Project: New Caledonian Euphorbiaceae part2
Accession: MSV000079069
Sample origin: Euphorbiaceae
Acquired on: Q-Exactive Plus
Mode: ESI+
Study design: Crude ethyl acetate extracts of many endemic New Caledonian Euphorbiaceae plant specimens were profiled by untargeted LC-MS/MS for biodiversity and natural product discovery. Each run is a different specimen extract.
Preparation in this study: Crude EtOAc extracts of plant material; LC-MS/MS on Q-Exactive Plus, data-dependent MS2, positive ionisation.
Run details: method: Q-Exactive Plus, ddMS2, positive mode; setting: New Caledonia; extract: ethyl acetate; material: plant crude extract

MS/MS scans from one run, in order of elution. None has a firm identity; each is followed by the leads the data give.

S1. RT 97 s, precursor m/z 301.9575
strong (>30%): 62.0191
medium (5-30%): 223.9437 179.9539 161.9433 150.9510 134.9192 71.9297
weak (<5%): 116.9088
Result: Likely inorganic or metal-containing ion. Estimated probability 0.80.

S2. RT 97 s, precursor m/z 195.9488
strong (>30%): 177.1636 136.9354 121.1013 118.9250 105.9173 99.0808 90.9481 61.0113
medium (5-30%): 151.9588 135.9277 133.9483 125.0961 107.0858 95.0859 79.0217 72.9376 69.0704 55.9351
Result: Reads as iron adduct ion (FeC4H4N4S+). Estimated probability 0.97.

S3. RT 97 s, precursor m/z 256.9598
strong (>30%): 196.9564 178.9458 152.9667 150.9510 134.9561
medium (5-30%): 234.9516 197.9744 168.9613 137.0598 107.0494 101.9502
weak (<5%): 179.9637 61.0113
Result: Likely inorganic or metal-containing ion. Estimated probability 0.80.

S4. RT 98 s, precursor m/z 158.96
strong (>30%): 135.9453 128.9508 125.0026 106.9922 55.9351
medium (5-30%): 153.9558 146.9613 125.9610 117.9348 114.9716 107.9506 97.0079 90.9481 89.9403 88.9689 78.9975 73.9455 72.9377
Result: Likely inorganic or metal-containing ion. Estimated probability 0.80.

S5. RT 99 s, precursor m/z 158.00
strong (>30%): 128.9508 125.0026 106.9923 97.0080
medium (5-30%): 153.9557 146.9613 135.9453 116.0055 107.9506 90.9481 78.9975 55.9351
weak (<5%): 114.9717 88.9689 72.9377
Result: Likely inorganic or metal-containing ion. Estimated probability 0.80.

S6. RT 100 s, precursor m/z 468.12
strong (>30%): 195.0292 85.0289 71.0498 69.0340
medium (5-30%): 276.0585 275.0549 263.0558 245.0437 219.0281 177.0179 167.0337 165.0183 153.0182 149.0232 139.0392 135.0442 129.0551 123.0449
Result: Tentative composition C21H23O12+. What was isolated is the M+1 isotope of that ion. Estimated probability 0.72.

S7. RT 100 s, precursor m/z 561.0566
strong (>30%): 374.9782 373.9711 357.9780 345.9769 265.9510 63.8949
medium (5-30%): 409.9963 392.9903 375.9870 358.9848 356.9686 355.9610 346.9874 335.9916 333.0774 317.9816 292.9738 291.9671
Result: Likely inorganic or metal-containing ion. Estimated probability 0.80.

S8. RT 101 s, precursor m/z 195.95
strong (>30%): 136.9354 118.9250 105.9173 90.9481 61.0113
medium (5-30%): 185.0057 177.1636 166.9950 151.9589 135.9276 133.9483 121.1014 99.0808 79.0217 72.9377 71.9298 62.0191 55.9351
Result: Likely inorganic or metal-containing ion. Estimated probability 0.80.

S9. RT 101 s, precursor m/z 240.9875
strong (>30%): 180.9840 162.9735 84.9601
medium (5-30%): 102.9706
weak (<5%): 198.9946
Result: Likely inorganic or metal-containing ion. Estimated probability 0.80.

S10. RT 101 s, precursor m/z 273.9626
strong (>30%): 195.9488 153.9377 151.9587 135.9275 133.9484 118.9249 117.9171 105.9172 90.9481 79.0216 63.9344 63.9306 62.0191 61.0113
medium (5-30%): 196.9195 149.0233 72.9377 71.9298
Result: Likely inorganic or metal-containing ion. Estimated probability 0.80.

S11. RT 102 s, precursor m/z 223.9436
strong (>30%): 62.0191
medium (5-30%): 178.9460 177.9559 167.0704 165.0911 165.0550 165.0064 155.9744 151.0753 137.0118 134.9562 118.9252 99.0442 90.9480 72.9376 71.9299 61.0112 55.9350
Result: Likely inorganic or metal-containing ion. Estimated probability 0.80.

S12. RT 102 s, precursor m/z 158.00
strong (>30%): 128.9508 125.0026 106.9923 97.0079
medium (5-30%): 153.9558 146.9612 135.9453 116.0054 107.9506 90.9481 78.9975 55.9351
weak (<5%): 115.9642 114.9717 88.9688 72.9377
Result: Likely inorganic or metal-containing ion. Estimated probability 0.80.

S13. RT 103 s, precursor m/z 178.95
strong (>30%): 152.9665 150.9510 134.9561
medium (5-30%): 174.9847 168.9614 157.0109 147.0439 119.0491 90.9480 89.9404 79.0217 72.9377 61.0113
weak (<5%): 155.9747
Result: Likely inorganic or metal-containing ion. Estimated probability 0.80.

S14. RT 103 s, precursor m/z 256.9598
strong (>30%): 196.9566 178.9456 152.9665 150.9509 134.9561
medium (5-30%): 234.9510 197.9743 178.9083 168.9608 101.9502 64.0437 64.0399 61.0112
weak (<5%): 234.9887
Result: Likely inorganic or metal-containing ion. Estimated probability 0.80.

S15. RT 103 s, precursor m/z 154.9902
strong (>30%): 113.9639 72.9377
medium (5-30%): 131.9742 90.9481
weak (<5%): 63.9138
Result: Likely inorganic or metal-containing ion. Estimated probability 0.80.

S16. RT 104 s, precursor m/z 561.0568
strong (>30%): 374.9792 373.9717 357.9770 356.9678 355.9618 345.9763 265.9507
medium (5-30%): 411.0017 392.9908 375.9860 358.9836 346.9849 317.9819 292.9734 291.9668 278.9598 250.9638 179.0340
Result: Likely inorganic or metal-containing ion. Estimated probability 0.80.

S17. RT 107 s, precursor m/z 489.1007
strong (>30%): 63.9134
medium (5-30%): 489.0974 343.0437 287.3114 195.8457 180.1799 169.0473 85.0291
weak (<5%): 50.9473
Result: By mass alone: 85.0291 C4H5O2+.

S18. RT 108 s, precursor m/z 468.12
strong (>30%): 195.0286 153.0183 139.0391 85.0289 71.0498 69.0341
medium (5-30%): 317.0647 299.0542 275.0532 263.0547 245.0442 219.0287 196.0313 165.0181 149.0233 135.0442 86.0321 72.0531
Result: By mass alone: 139.0391 C7H7O3+, 85.0289 C4H5O2+, 71.0498 C4H7O+, 69.0341 C4H5O+.

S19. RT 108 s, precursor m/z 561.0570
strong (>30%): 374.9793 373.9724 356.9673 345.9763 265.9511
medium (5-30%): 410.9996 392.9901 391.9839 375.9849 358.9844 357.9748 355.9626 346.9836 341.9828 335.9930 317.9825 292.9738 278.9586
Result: Likely inorganic or metal-containing ion. Estimated probability 0.80.

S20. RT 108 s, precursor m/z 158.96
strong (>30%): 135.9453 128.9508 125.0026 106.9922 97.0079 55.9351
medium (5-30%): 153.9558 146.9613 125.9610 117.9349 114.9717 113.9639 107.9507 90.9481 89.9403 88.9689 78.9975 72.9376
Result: Likely inorganic or metal-containing ion. Estimated probability 0.80.

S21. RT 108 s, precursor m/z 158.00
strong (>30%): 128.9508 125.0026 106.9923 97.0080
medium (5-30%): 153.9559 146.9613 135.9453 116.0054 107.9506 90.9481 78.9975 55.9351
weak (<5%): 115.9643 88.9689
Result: Likely inorganic or metal-containing ion. Estimated probability 0.80.

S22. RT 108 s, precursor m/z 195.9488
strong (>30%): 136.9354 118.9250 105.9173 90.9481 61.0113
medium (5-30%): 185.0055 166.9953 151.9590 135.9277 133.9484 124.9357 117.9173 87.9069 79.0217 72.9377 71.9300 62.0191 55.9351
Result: Likely inorganic or metal-containing ion. Estimated probability 0.80.

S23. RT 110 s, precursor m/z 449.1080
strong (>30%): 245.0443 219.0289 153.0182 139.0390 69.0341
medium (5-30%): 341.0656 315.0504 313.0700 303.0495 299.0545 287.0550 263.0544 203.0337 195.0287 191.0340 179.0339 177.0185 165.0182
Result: By mass alone: 165.0182 C8H5O4+, 139.0390 C7H7O3+, 69.0341 C4H5O+. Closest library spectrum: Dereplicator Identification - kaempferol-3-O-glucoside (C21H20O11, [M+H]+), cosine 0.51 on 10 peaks; too weak to name it.

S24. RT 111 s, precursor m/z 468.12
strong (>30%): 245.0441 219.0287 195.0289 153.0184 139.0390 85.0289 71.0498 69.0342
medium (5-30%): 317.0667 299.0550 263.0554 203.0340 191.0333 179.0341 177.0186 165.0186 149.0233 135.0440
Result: Tentative composition C21H23O12+. What was isolated is the M+1 isotope of that ion. Estimated probability 0.65.

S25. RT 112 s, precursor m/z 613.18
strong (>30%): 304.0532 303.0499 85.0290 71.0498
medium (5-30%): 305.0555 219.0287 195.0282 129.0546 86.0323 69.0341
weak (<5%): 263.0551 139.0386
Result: By mass alone: 129.0546 C6H9O3+, 85.0290 C4H5O2+, 71.0498 C4H7O+, 69.0341 C4H5O+.
